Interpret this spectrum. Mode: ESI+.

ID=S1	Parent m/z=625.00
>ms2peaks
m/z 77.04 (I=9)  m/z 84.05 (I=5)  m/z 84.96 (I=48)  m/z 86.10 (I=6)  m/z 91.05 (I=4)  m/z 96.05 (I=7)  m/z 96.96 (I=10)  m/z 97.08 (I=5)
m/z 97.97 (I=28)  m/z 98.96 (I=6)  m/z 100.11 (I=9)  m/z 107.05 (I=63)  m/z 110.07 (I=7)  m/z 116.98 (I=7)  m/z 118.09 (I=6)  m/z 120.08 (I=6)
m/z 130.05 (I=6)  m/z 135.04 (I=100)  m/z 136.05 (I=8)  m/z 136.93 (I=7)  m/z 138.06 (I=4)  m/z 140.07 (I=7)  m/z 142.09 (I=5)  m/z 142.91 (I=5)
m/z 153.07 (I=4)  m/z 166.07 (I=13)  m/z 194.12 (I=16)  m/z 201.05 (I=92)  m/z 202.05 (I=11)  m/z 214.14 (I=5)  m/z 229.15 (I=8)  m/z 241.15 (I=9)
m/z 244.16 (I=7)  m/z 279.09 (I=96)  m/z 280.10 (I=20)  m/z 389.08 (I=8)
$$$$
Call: Reads as inorganic or metal-containing ion. A better scan would help confirm this. Confidence 0.78. Retention time: 1.0 min.

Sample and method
Source given for the study: cover crops
This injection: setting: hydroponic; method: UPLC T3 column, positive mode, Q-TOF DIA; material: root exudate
Data set: CoverCrop RootExudates LCMS/MS DIA
